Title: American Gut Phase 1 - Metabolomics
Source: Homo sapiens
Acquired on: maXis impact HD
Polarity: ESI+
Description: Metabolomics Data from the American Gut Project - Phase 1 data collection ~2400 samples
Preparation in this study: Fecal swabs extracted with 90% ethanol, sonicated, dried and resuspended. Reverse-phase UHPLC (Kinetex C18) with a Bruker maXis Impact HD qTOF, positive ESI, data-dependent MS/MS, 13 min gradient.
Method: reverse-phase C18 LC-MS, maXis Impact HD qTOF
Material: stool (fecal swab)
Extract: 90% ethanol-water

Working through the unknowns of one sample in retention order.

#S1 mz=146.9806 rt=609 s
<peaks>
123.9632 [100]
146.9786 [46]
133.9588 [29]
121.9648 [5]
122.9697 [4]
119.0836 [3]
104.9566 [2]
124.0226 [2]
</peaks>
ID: Likely inorganic or metal-containing ion.

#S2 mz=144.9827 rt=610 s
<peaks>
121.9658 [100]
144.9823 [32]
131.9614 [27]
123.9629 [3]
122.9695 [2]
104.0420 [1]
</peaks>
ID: Likely inorganic or metal-containing ion.

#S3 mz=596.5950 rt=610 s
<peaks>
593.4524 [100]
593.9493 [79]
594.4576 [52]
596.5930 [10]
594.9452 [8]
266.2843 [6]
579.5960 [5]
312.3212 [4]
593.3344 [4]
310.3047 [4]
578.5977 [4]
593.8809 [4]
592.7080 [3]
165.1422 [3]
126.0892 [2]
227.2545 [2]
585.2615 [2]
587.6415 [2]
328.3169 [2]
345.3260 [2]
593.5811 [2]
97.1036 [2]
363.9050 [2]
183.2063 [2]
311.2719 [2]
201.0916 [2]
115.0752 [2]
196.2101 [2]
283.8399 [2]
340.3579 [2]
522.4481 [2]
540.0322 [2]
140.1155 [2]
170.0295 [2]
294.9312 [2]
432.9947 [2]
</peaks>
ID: Ion formula probably C38H78NO3+. Some main peaks are unassigned, so the spectrum may be mixed.

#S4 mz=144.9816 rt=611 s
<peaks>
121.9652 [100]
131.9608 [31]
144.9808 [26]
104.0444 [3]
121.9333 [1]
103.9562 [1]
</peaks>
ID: Ion formula probably C2H7ClO3P+. A better scan would help confirm this. Some main peaks are unassigned, so the spectrum may be mixed.

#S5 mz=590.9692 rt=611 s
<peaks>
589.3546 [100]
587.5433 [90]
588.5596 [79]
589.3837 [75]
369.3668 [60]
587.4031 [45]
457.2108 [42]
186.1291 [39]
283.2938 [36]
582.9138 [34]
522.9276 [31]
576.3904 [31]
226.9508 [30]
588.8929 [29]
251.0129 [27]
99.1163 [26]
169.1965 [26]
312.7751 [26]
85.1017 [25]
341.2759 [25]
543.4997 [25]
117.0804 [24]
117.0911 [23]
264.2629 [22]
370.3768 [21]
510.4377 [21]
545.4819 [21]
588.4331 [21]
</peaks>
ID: By mass alone: 117.0911 C6H13O2+, 99.1163 C7H15+, 85.1017 C6H13+.

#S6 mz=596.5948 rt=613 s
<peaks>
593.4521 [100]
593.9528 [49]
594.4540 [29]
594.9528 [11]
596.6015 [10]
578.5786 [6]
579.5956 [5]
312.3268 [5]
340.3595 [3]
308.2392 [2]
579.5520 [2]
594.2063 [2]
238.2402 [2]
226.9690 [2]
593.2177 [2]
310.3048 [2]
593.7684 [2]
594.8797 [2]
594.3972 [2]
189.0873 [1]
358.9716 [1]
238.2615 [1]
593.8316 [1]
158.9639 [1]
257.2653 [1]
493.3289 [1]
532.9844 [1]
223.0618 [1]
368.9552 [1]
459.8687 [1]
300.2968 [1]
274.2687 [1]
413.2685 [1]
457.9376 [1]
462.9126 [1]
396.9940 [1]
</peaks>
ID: Ion formula probably C38H78NO3+. Some main peaks are unassigned, so the spectrum may be mixed.

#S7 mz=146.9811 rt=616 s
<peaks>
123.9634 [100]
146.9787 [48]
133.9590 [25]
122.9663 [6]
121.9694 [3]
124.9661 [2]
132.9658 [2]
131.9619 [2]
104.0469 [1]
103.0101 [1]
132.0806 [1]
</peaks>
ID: Likely inorganic or metal-containing ion.

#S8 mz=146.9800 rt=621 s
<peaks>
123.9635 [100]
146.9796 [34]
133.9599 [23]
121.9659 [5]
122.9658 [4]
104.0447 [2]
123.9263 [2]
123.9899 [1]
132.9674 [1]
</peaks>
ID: Likely inorganic or metal-containing ion.

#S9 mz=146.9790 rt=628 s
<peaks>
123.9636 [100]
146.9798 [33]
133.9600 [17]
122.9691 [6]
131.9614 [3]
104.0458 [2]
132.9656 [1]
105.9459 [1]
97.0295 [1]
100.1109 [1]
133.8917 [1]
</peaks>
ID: Likely inorganic or metal-containing ion.

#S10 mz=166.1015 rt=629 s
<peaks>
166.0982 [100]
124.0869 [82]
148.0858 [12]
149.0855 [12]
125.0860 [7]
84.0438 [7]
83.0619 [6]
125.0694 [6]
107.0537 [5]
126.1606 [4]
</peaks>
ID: Unassigned.

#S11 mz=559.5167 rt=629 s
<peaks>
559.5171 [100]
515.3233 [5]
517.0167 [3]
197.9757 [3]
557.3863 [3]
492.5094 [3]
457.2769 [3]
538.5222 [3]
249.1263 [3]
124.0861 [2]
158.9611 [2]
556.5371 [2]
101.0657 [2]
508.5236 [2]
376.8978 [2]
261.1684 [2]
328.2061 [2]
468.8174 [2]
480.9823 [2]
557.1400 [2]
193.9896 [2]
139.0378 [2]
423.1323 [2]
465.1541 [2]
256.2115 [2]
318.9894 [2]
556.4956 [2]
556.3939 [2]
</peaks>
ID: Ion formula probably C34H68N2NaO2+. This ion alone may not settle the call.

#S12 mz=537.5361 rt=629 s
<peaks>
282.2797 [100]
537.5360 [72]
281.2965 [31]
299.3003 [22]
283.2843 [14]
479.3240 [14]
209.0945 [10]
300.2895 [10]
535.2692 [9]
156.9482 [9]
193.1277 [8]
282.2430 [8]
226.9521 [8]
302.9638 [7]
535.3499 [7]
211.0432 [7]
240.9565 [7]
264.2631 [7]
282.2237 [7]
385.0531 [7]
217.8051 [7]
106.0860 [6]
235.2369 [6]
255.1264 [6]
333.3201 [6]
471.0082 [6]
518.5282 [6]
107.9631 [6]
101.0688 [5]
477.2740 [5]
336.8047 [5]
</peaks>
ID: C34H69N2O2+; most likely C34H68N2O2 as [M+H]+. No structure assigned.
Structure candidates for C34H68N2O2 [M+H]+, most likely first: 38% N-[2-(hexadecanoylamino)ethyl]hexadecanamide, CCCCCCCCCCCCCCCC(=O)NCCNC(=O)CCCCCCCCCCCCCCC | 5% 2-hexyl-N-[2-(2-hexyldecanoylamino)ethyl]decanamide, CCCCCCCCC(CCCCCC)C(=O)NCCNC(=O)C(CCCCCC)CCCCCCCC | 57% other

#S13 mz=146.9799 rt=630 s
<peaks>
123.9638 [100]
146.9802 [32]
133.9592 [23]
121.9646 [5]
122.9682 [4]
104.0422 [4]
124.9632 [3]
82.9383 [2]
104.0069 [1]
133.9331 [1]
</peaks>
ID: Likely inorganic or metal-containing ion.
